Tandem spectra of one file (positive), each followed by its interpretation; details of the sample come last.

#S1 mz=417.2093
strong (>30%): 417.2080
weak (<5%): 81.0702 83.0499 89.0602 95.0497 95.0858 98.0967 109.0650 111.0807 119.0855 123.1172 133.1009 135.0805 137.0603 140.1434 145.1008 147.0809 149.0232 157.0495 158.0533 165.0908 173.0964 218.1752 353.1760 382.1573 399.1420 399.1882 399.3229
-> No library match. No formula scored well. Low-mass fragments fit 149.0232 C8H5O3+, 140.1434 C9H18N+, 137.0603 C8H9O2+, 135.0805 C9H11O+, 123.1172 C9H15+, 119.0855 C9H11+, 111.0807 C7H11O+, 109.0650 C7H9O+, 98.0967 C6H12N+, 95.0858 C7H11+, 95.0497 C6H7O+, 89.0602 C4H9O2+, 81.0702 C6H9+. Eluted at 5.7 min.

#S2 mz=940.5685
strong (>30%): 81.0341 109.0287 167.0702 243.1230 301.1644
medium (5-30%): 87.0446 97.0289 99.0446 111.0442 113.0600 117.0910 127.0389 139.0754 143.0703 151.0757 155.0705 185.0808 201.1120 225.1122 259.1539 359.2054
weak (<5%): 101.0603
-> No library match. No formula scored well. Low-mass fragments fit 155.0705 C8H11O3+, 151.0757 C9H11O2+, 143.0703 C7H11O3+, 127.0389 C6H7O3+, 117.0910 C6H13O2+, 113.0600 C6H9O2+, 111.0442 C6H7O2+, 109.0287 C6H5O2+, 99.0446 C5H7O2+, 97.0289 C5H5O2+, 87.0446 C4H7O2+, 81.0341 C5H5O+. Eluted at 5.9 min.

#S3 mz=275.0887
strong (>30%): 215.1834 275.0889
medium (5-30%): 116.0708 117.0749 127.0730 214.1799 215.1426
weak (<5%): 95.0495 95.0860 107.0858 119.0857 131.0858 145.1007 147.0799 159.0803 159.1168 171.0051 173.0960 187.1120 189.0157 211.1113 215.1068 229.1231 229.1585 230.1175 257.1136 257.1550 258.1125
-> Tentative composition C13H16NaO5+. Eluted at 5.9 min.

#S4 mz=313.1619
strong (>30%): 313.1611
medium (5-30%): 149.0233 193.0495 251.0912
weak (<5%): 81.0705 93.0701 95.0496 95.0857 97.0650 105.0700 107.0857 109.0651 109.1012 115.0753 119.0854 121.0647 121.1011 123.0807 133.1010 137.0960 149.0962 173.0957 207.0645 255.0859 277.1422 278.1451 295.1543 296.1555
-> Likely formula C14H26O6 ([M+Na]+, ion C14H26NaO6+). Another ion of the same compound would help confirm this. Estimated probability 0.74. Eluted at 5.6 min.
Assigned peaks: 313.1611: precursor; 173.0957: C12H13O+ loss of C2H13NaO5; 149.0962: C10H13O+ loss of C4H13NaO5; 137.0960: C9H13O+ loss of C5H13NaO5; 133.1010: C10H13+ loss of C4H13NaO6; 123.0807: C8H11O+ loss of C6H15NaO5; 121.1011: C9H13+ loss of C5H13NaO6; 121.0647: C8H9O+ loss of C6H17NaO5; 119.0854: C9H11+ loss of C5H15NaO6; 115.0753: C6H11O2+ loss of C8H15NaO4; 109.1012: C8H13+; 109.0651: C7H9O+; 107.0857: C8H11+; 105.0700: C8H9+; 97.0650: C6H9O+; 95.0857: C7H11+; 95.0496: C6H7O+; 93.0701: C7H9+; 81.0705: C6H9+

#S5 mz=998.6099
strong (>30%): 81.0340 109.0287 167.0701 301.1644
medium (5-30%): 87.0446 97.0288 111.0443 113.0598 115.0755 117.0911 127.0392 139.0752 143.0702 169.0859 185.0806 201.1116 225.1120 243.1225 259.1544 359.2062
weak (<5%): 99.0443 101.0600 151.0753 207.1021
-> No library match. No formula scored well. Low-mass fragments fit 143.0702 C7H11O3+, 127.0392 C6H7O3+, 117.0911 C6H13O2+, 115.0755 C6H11O2+, 113.0598 C6H9O2+, 111.0443 C6H7O2+, 109.0287 C6H5O2+, 97.0288 C5H5O2+, 87.0446 C4H7O2+, 81.0340 C5H5O+. Eluted at 6.2 min.

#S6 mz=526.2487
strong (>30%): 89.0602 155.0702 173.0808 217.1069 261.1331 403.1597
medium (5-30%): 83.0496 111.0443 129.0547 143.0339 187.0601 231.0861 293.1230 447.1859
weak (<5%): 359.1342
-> Tentative composition C22H40NO13+. Estimated probability 0.62. Eluted at 5.5 min.
Assigned peaks: 447.1859: C20H31O11+ loss of C2H9NO2; 293.1230: C12H21O8+; 261.1331: C12H21O6+; 231.0861: C10H15O6+; 217.1069: C10H17O5+; 187.0601: C8H11O5+; 173.0808: C8H13O4+; 155.0702: C8H11O3+; 143.0339: C6H7O4+; 129.0547: C6H9O3+; 111.0443: C6H7O2+; 89.0602: C4H9O2+; 83.0496: C5H7O+

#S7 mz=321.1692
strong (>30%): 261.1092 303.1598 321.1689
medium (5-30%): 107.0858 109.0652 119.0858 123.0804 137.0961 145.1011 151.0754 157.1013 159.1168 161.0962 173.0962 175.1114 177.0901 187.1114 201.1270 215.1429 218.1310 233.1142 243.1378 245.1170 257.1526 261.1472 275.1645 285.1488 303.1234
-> Likely formula C18H24O5 ([M+H]+, ion C18H25O5+). Estimated probability 0.81. Eluted at 5.8 min.
Assigned peaks: 321.1689: precursor; 303.1598: C18H23O4+ loss of H2O; 285.1488: C18H21O3+ loss of 2 H2O; 275.1645: C17H23O3+ loss of CH2O2; 245.1170: C15H17O3+ loss of C3H8O2; 243.1378: C16H19O2+ loss of C2H6O3; 218.1310: C14H18O2+•; 215.1429: C15H19O+ loss of C3H6O4; 201.1270: C14H17O+ loss of C4H8O4; 187.1114: C13H15O+ loss of C5H10O4; 175.1114: C12H15O+ loss of C6H10O4; 173.0962: C12H13O+ loss of C6H12O4; 161.0962: C11H13O+ loss of C7H12O4; 159.1168: C12H15+ loss of C6H10O5; 157.1013: C12H13+ loss of C6H12O5; 151.0754: C9H11O2+ loss of C9H14O3; 145.1011: C11H13+ loss of C7H12O5; 137.0961: C9H13O+ loss of C9H12O4; 123.0804: C8H11O+ loss of C10H14O4; 119.0858: C9H11+; 109.0652: C7H9O+; 107.0858: C8H11+

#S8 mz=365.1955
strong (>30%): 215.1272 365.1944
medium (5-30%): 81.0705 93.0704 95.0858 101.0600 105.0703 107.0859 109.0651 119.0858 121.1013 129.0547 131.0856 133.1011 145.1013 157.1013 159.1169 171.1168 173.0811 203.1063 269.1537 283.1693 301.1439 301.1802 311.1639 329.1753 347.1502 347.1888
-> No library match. No formula scored well. Mass differences fit 2 H2O to 329.1753, 3 H2O to 311.1639, CH2O2 + H2O to 301.1802. Low-mass fragments fit 173.0811 C8H13O4+, 171.1168 C13H15+, 159.1169 C12H15+, 157.1013 C12H13+, 145.1013 C11H13+, 133.1011 C10H13+, 131.0856 C10H11+, 129.0547 C6H9O3+, 121.1013 C9H13+, 119.0858 C9H11+, 109.0651 C7H9O+, 107.0859 C8H11+, 105.0703 C8H9+, 101.0600 C5H9O2+, 95.0858 C7H11+, 93.0704 C7H9+, 81.0705 C6H9+. Eluted at 6.2 min.

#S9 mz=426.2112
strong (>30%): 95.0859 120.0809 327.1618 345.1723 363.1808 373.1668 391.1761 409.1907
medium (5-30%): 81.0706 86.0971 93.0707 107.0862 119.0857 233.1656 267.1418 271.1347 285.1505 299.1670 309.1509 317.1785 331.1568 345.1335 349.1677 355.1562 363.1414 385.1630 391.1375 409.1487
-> Ion formula C21H32NO8+; adduct and structure open. Eluted at 5.9 min.

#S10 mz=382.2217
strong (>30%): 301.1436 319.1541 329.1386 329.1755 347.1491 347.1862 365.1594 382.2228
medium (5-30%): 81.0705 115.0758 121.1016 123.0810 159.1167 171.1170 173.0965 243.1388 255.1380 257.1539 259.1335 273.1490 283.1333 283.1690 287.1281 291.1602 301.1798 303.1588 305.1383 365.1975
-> Likely formula C20H28O6 ([M+NH4]+, ion C20H32NO6+). Estimated probability 0.88. Eluted at 6.0 min.
Assigned peaks: 382.2228: precursor; 365.1975: C20H29O6+ loss of NH3; 347.1862: C20H27O5+ loss of H2O + NH3; 329.1755: C20H25O4+ loss of 2 H2O + NH3; 319.1541: C18H23O5+ loss of C2H9NO; 305.1383: C17H21O5+ loss of C3H11NO; 303.1588: C18H23O4+ loss of C2H9NO2; 301.1798: C19H25O3+ loss of CH7NO3; 301.1436: C18H21O4+ loss of C2H11NO2; 291.1602: C17H23O4+ loss of C3H9NO2; 287.1281: C17H19O4+ loss of C3H13NO2; 283.1690: C19H23O2+ loss of CH9NO4; 283.1333: C18H19O3+ loss of C2H13NO3; 273.1490: C17H21O3+ loss of C3H11NO3; 257.1539: C17H21O2+ loss of C3H11NO4; 255.1380: C17H19O2+ loss of C3H13NO4; 173.0965: C12H13O+; 171.1170: C13H15+; 159.1167: C12H15+; 123.0810: C8H11O+; 121.1016: C9H13+; 115.0758: C6H11O2+; 81.0705: C6H9+

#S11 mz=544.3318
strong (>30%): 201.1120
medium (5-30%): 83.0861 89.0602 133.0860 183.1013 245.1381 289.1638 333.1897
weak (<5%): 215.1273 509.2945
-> [M+NH4]+ of C24H46O12; best candidate, uncertain: O=C(CCCCCCC(=O)OCCOCCOCCOCCO)OCCOCCOCCOCCO. Estimated probability 0.62. Eluted at 6.1 min.
Assigned peaks: 245.1381: C12H21O5+; 215.1273: C11H19O4+; 201.1120: C10H17O4+; 183.1013: C10H15O3+; 133.0860: C6H13O3+; 89.0602: C4H9O2+; 83.0861: C6H11+
Structure candidates for C24H46O12 [M+NH4]+, most likely first: 0.62 O=C(CCCCCCC(=O)OCCOCCOCCOCCO)OCCOCCOCCOCCO; 0.38 none of these

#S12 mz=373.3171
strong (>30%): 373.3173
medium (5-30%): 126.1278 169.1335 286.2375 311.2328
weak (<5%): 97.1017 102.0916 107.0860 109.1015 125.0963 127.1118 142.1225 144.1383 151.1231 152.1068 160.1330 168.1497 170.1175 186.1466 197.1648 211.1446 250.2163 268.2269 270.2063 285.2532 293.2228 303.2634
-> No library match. Formula candidates: C19H41N4O3+ 0.85. Top candidate: [M+H]+ of C19H40N4O3. Under C19H41N4O3+: assigned ions: 286.2375 C16H32NO3+, 270.2063 C15H28NO3+, 268.2269 C16H30NO2+, 250.2163 C16H28NO+, 197.1648 C11H21N2O+, 170.1175 C9H16NO2+, 169.1335 C9H17N2O+, 168.1497 C9H18N3+, 160.1330 C8H18NO2+, 152.1068 C9H14NO+, 151.1231 C9H15N2+, 144.1383 C8H18NO+, 142.1225 C8H16NO+, 127.1118 C8H15O+, 126.1278 C8H16N+, 125.0963 C8H13O+, 109.1015 C8H13+, 107.0860 C8H11+, 102.0916 C5H12NO+, 97.1017 C7H13+. Eluted at 5.8 min.

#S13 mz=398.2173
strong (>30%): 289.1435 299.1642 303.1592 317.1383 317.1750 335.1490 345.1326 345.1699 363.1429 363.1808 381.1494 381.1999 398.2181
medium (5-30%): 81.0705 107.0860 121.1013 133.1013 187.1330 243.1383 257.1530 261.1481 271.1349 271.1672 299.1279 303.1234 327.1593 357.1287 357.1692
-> Likely formula C20H28O7 ([M+NH4]+, ion C20H32NO7+). Estimated probability 0.94. Eluted at 5.9 min.
Assigned peaks: 398.2181: precursor; 363.1808: C20H27O6+ loss of H2O + NH3; 345.1699: C20H25O5+ loss of 2 H2O + NH3; 335.1490: C18H23O6+ loss of C2H9NO; 327.1593: C20H23O4+ loss of H9NO3; 317.1750: C19H25O4+ loss of CH7NO3; 317.1383: C18H21O5+ loss of C2H11NO2; 303.1592: C18H23O4+ loss of C2H9NO3; 303.1234: C17H19O5+ loss of C3H13NO2; 299.1642: C19H23O3+ loss of CH9NO4; 299.1279: C18H19O4+ loss of C2H13NO3; 289.1435: C17H21O4+ loss of C3H11NO3; 187.1330: C10H19O3+; 133.1013: C10H13+; 121.1013: C9H13+; 107.0860: C8H11+; 81.0705: C6H9+

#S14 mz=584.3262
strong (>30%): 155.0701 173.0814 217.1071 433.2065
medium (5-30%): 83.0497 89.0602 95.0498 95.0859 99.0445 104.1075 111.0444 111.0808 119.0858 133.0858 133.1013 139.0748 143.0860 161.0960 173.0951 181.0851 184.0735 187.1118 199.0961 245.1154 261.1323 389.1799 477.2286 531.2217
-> Tentative composition C26H50NO13+. Estimated probability 0.76. Eluted at 6.2 min.
Assigned peaks: 217.1071: C10H17O5+; 199.0961: C10H15O4+; 187.1118: C13H15O+; 184.0735: C9H12O4+•; 173.0814: C8H13O4+; 161.0960: C11H13O+; 155.0701: C8H11O3+; 143.0860: C11H11+; 139.0748: C8H11O2+; 133.1013: C10H13+; 133.0858: C6H13O3+; 119.0858: C9H11+; 111.0808: C7H11O+; 111.0444: C6H7O2+; 99.0445: C5H7O2+; 95.0859: C7H11+; 95.0498: C6H7O+; 89.0602: C4H9O2+; 83.0497: C5H7O+
Structure candidates for C26H46O13 [M+NH4]+, most likely first: 0.12 CCOCCOCCOC(=O)CCCCC(=O)OCCOCCOC(=O)CCCCC(=O)OCCOCCO (in silico); 0.88 none of these

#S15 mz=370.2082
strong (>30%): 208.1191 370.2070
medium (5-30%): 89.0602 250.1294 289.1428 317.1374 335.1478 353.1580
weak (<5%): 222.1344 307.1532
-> Tentative composition C15H32NO9+. A better scan would help confirm this. Estimated probability 0.77. Eluted at 5.5 min.
Assigned peaks: 370.2070: precursor; 250.1294: C10H20NO6+ loss of C5H12O3; 222.1344: C9H20NO5+ loss of C6H12O4; 208.1191: C8H18NO5+ loss of C7H14O4; 89.0602: C4H9O2+

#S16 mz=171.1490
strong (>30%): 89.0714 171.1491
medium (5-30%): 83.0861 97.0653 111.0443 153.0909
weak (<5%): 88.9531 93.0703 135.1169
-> Likely formula C9H18N2O ([M+H]+, ion C9H19N2O+). Estimated probability 0.88. Eluted at 5.5 min.
Assigned peaks: 171.1491: precursor; 97.0653: C6H9O+ loss of C3H10N2; 93.0703: C7H9+ loss of C2H10N2O; 89.0714: C3H9N2O+ loss of C6H10; 83.0861: C6H11+ loss of C3H8N2O
Structure candidates for C9H18N2O [M+H]+, most likely first: 0.24 3-Cyclohexyl-1,1-dimethylurea, CN(C)C(=O)NC1CCCCC1; 0.05 1-Cyclohexyl-3-ethylurea, CCNC(=O)NC1CCCCC1; 0.71 none of these

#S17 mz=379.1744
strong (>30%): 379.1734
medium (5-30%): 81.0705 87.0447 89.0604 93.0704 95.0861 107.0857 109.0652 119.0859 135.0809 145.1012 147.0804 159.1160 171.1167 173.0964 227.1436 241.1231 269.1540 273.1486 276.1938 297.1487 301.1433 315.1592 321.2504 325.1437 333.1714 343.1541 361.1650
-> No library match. No formula scored well. Mass differences fit H2O to 361.1650, 2 H2O to 343.1541, 3 H2O to 325.1437, CH2O2 + H2O to 315.1592. Low-mass fragments fit 171.1167 C13H15+, 147.0804 C10H11O+, 145.1012 C11H13+, 135.0809 C9H11O+, 119.0859 C9H11+, 109.0652 C7H9O+, 107.0857 C8H11+, 95.0861 C7H11+, 93.0704 C7H9+, 89.0604 C4H9O2+, 87.0447 C4H7O2+, 81.0705 C6H9+. Eluted at 5.7 min.

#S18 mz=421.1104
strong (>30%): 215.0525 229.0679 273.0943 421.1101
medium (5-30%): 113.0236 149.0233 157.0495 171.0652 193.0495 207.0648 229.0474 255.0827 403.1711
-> Tentative composition C18H22NaO10+. Estimated probability 0.80. Eluted at 6.0 min.
Assigned peaks: 421.1101: precursor; 273.0943: C10H18NaO7+ loss of C8H4O3; 229.0679: C8H14NaO6+ loss of C10H8O4; 229.0474: C11H10NaO4+ loss of C7H12O6; 215.0525: C7H12NaO6+; 207.0648: C11H11O4+; 193.0495: C10H9O4+; 171.0652: C8H11O4+; 157.0495: C7H9O4+; 149.0233: C8H5O3+; 113.0236: C5H5O3+

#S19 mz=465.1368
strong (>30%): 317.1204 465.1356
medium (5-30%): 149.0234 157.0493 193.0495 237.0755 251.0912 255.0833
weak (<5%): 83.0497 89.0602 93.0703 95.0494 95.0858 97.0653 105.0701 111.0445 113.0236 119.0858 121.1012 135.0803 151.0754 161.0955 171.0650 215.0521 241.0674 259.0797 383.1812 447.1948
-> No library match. No formula scored well. Low-mass fragments fit 135.0803 C9H11O+, 121.1012 C9H13+, 113.0236 C5H5O3+, 111.0445 C6H7O2+, 105.0701 C8H9+, 95.0494 C6H7O+, 93.0703 C7H9+, 89.0602 C4H9O2+, 83.0497 C5H7O+. Eluted at 6.2 min.

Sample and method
Source given for the study: environmental samples
Instrument: Q Exactive
Study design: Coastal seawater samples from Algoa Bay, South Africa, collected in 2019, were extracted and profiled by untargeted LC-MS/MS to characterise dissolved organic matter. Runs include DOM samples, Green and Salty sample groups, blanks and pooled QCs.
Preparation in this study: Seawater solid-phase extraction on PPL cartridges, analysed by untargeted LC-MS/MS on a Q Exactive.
Material: coastal sea water DOM
Extract: PPL solid-phase extraction
Dataset: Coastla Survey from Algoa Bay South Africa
